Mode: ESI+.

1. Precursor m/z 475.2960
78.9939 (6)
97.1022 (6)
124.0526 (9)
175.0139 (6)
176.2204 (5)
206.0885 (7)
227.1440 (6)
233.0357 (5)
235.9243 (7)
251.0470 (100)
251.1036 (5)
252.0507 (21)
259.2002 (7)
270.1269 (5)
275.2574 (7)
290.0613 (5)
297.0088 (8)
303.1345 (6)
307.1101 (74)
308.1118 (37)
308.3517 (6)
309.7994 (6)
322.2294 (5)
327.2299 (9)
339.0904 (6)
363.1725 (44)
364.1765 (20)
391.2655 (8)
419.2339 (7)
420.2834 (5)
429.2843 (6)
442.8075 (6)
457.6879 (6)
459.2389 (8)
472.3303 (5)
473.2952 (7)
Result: Main product ions: 307.1101 C16H20O4P+, 251.0470 C12H12O4P+. Best ion formula, uncertain: C28H44O4P+. Likely class: Organic phosphoric acids and derivatives. Retention 8.3 min.
Possible structures for C28H43O4P [M+H]+ (probability): 0.21 CC(C)(C)CC(C)(C)c1ccc(OP(=O)(O)Oc2ccc(C(C)(C)CC(C)(C)C)cc2)cc1 | 0.15 bis(4-tert-butylphenyl) 2-ethylhexyl phosphate, CCCCC(CC)COP(=O)(Oc1ccc(C(C)(C)C)cc1)Oc1ccc(C(C)(C)C)cc1 | 0.05 bis(2,4-ditert-butylphenyl) hydrogen phosphate, CC(C)(C)c1ccc(OP(=O)(O)Oc2ccc(C(C)(C)C)cc2C(C)(C)C)c(C(C)(C)C)c1 | 0.04 bis(4-octylphenyl) hydrogen phosphate, CCCCCCCCc1ccc(OP(=O)(O)Oc2ccc(CCCCCCCC)cc2)cc1 | 0.55 none of these

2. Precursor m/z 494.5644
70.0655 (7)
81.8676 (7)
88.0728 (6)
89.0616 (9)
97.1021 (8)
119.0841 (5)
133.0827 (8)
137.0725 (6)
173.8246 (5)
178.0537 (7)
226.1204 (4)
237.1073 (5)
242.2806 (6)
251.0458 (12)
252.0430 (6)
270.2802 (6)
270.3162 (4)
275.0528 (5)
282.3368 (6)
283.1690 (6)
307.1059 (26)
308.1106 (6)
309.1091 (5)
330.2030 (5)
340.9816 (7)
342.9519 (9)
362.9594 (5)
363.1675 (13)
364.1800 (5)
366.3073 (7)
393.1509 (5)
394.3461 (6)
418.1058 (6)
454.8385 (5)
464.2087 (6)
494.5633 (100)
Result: Best ion formula, uncertain: C34H72N+. This scan alone may not settle the call. Retention 8.3 min.

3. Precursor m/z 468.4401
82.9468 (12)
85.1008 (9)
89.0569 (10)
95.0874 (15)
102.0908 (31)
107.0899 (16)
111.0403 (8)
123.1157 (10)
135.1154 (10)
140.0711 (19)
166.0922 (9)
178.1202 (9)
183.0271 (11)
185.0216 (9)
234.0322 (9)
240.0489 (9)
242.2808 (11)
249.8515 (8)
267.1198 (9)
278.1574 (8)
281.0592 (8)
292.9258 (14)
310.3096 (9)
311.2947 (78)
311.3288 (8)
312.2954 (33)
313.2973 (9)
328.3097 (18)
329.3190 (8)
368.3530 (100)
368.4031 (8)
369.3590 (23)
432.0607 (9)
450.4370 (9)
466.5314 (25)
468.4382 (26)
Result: Fragments: 368.3530 C23H46NO2+, 311.2947 C20H39O2+, 140.0711 C7H10NO2+, 123.1157 C9H15+, 102.0908 C5H12NO+, 85.1008 C6H13+. Best ion formula, uncertain: C29H58NO3+. Retention 8.4 min.

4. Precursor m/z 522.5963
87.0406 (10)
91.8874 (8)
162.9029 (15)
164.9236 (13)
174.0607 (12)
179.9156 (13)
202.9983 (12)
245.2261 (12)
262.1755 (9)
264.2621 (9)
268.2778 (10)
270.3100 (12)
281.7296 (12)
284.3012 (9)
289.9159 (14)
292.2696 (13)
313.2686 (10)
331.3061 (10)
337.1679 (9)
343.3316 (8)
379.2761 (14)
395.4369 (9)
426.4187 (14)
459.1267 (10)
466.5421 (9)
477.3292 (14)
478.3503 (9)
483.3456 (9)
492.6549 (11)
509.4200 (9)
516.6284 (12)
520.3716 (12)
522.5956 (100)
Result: Best ion formula, uncertain: C36H76N+. This scan alone may not settle the call. Much of the strong signal is not assigned to this ion. Retention 8.6 min.

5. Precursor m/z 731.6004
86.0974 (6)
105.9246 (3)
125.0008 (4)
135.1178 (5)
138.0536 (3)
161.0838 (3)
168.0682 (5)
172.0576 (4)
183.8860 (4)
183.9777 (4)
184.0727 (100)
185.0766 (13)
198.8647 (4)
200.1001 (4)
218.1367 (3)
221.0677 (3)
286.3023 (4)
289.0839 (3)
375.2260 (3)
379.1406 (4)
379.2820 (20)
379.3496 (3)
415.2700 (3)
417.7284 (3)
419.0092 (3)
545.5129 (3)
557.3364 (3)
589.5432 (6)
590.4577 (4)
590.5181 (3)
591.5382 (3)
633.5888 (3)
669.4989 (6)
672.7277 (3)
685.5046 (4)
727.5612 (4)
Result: The ion is C41H84N2O6P+. This scan alone may not settle the call. Retention 8.6 min.

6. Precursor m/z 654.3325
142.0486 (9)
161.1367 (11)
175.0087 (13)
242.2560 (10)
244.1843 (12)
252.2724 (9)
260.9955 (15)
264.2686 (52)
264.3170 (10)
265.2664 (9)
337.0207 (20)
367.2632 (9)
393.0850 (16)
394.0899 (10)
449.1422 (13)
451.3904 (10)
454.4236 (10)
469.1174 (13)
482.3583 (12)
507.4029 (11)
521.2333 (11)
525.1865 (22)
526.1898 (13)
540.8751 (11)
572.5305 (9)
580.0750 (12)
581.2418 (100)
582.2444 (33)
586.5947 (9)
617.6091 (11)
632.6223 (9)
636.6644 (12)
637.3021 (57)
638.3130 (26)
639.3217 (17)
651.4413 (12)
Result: Neutral losses: NH3 to 637.3021. Best ion formula, uncertain: C33H54NO8P2+. This spectrum alone may not be enough to confirm it. Retention 8.7 min.

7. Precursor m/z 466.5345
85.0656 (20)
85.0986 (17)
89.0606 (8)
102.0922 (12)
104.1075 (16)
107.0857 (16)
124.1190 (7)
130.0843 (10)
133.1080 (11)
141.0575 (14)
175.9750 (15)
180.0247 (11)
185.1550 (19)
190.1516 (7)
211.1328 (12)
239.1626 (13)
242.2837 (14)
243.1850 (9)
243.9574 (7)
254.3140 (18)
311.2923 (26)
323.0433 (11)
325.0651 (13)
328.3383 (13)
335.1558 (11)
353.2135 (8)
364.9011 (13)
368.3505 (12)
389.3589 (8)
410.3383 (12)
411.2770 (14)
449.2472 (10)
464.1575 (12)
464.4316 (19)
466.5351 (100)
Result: Best ion formula, uncertain: C32H68N+. Much of the strong signal is not assigned to this ion. Retention 8.8 min.

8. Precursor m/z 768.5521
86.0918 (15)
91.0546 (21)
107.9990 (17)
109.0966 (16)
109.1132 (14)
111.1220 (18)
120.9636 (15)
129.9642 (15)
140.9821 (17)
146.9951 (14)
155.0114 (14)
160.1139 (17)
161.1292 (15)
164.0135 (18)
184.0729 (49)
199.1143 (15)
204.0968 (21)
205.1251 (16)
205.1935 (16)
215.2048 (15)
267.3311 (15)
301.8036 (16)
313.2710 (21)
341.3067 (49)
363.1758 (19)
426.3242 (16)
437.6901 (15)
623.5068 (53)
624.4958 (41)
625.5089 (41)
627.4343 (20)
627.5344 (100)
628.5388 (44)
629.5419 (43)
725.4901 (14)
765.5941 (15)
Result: Neutral losses: C2H8NO4P to 627.5344. Main product ions: 627.5344 C41H71O4+, 627.4343 C35H64O7P+, 623.5068 C41H67O4+, 341.3067 C21H41O3+, 184.0729 C5H15NO4P+, 91.0546 C7H7+. Best ion formula, uncertain: C43H79NO8P+. Retention 8.8 min.

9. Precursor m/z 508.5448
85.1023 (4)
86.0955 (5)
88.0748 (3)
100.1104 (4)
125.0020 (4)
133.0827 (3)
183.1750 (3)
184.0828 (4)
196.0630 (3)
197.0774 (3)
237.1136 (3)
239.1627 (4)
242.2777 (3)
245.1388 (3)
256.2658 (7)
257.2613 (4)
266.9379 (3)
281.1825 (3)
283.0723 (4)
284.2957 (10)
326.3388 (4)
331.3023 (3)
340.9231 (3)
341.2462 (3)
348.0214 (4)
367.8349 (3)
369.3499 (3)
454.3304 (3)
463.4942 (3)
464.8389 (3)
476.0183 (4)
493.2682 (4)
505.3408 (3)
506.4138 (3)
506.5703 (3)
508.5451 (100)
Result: Fragments: 284.2957 C18H38NO+, 256.2658 C16H34NO+, 86.0955 C5H12N+. Best ion formula, uncertain: C34H70NO+. Retention 8.9 min.

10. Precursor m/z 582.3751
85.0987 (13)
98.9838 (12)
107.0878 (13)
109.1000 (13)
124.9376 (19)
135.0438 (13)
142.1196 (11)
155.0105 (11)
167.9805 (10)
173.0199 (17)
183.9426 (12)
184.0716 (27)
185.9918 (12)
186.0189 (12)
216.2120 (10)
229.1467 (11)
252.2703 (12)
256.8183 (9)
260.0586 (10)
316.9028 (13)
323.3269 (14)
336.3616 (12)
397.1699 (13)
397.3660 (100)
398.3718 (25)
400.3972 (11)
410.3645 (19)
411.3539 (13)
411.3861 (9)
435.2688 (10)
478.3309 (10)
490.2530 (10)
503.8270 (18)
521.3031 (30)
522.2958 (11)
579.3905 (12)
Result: Assigned ions: 410.3645 C25H48NO3+, 397.3660 C25H49O3+. Best ion formula, uncertain: C28H57NO9P+. Retention 8.9 min.

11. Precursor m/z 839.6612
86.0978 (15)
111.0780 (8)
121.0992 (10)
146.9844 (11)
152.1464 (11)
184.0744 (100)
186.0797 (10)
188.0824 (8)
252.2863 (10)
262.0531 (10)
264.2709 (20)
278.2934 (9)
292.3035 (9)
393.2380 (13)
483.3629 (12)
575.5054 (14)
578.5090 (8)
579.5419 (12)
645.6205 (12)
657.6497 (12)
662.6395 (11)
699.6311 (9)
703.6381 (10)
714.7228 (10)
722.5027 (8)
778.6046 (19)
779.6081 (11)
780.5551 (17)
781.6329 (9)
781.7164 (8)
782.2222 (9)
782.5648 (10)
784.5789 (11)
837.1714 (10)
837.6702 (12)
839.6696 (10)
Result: Fragment formulas: 778.6046 C46H85NO6P+, 483.3629 C28H52O4P+, 264.2709 C18H34N+, 86.0978 C5H12N+. A weak lead: PC O-40:5, C48H88NO7P, [M+NH4]+. Retention 8.9 min.

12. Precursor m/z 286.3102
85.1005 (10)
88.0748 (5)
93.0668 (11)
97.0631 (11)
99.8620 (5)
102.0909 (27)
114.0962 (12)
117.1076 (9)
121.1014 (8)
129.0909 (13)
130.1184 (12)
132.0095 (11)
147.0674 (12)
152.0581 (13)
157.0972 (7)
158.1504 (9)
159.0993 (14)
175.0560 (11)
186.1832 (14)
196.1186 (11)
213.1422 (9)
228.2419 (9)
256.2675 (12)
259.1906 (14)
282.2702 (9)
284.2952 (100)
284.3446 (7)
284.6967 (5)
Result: Fragment formulas: 102.0909 C5H12NO+, 88.0748 C4H10NO+, 85.1005 C6H13+. The ion is C18H40NO+. Retention 9.1 min.

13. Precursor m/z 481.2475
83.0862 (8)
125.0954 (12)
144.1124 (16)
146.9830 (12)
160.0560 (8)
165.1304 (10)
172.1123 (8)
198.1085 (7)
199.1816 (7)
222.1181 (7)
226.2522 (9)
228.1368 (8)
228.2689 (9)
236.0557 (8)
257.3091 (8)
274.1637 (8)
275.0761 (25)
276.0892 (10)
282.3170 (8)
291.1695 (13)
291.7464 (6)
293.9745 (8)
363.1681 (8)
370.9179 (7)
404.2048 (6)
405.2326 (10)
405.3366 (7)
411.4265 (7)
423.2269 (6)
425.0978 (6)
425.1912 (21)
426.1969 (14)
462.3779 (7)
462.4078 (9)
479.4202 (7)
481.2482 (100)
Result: Low-mass fragments fit 172.1123 C12H14N+, 144.1124 C6H14N3O+, 83.0862 C6H11+. Formula: undetermined. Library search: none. Retention 9.1 min.

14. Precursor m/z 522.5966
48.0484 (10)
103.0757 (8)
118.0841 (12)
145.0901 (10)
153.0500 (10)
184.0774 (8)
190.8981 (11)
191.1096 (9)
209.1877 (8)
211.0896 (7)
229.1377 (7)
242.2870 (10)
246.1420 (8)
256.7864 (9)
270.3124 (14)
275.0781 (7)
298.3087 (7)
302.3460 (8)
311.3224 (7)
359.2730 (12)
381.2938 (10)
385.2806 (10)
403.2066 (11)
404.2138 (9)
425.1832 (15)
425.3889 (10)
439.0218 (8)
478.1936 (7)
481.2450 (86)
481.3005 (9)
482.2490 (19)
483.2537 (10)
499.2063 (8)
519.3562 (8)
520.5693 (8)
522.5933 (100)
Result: Best ion formula, uncertain: C36H76N+. Much of the strong signal is not assigned to this ion. Retention 9.1 min.

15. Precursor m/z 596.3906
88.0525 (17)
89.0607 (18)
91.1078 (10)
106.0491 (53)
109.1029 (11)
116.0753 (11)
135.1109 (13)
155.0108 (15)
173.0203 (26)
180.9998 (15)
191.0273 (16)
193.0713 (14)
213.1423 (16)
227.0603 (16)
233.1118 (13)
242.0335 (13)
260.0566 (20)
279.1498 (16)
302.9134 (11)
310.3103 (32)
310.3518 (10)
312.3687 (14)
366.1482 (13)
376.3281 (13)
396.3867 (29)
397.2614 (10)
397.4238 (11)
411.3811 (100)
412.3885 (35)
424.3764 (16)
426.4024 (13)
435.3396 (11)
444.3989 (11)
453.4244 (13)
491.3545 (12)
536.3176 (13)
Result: Likely the lipid LPS 23:0 (C29H58NO9P, [M+H]+). This scan alone may not settle the call. Retention 9.3 min.

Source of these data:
Source given for the study: Homo sapiens
Mass spectrometer: maXis
Preparation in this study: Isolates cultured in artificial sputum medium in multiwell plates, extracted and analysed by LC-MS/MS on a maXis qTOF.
Material: culture
Medium: artificial sputum medium
Project: CF Strains ASM Media
